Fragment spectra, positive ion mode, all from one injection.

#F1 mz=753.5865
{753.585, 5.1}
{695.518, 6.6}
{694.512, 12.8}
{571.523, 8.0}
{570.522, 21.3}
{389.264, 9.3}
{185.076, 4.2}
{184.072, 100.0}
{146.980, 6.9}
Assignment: Mass differences fit C3H9N to 694.512. Ion formula probably C41H83N2NaO6P+. Likely class: Sphingolipids. Estimated probability 0.81. RT 8.5 min.

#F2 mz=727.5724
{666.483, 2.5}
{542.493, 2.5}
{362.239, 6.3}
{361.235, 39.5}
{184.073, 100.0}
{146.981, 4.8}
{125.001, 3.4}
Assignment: Ion formula probably C41H80N2O6P+. Estimated probability 0.68. RT 8.5 min.

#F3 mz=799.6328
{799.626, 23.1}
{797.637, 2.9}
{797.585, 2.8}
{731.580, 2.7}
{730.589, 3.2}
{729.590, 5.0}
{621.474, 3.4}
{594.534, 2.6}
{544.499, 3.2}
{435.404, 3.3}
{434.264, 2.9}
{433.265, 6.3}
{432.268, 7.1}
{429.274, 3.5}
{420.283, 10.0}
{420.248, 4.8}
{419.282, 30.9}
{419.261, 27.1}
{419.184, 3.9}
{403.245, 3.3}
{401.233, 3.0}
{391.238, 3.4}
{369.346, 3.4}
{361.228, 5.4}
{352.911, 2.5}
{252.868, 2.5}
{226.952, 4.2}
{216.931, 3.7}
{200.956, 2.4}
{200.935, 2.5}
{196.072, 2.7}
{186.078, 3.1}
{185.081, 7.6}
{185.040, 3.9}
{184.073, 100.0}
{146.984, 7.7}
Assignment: Ion formula probably C45H88N2O7P+. RT 8.5 min.

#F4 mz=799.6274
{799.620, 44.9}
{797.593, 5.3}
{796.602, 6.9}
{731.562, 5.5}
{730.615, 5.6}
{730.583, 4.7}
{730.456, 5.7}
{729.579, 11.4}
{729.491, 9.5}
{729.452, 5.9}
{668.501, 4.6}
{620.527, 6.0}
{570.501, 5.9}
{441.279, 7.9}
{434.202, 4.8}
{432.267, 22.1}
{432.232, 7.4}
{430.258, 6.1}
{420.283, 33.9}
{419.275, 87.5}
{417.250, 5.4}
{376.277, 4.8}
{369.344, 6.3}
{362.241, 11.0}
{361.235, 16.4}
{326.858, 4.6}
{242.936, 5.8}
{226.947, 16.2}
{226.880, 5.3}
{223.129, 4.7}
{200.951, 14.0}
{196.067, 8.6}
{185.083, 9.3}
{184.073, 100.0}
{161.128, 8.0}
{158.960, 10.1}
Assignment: Ion formula probably C45H88N2O7P+. RT 8.7 min.

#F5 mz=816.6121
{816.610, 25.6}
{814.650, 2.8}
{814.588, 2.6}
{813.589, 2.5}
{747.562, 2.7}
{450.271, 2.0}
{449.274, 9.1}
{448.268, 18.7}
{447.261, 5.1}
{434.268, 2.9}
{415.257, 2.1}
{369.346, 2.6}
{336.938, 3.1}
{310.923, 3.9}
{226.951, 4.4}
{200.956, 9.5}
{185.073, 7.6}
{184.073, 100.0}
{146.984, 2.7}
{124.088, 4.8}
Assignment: Ion formula probably C45H87NO9P+. Likely class: Glycerophospholipids. Estimated probability 0.56. RT 8.9 min.

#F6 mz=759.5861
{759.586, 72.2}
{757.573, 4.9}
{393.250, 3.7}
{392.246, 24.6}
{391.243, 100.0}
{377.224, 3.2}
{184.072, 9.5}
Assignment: Candidate ion formulas, none certain: C43H84O8P+, score 0.28. RT 9.1 min.

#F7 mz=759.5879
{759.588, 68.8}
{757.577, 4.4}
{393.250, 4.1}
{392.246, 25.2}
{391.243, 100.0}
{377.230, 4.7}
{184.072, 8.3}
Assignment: Candidate ion formulas, none certain: C43H84O8P+, score 0.26. RT 9.1 min.

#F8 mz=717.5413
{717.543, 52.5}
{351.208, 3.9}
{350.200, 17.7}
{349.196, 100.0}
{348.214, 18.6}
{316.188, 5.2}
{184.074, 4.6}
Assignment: C45H74NaO5+; most likely C45H74O5 as [M+Na]+. No structure assigned. Likely class: Steroids and steroid derivatives. Estimated probability 0.79. RT 9.1 min.
Chance of each structure for C45H74O5 [M+Na]+: CCCCCC(O)C=CC1C(O)CC(O)C1CC=CCC(=O)OC1CCC2(C)C(=CCC3C2CCC2(C)C(C(C)CCCC(C)C)CCC32)C1 0.45 | something else 0.55

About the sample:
Source given for the study: animalia
Instrument: maXis
Preparation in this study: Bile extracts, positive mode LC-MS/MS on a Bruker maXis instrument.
Method: positive mode LC-MS/MS, maXis
Material: bile
Title: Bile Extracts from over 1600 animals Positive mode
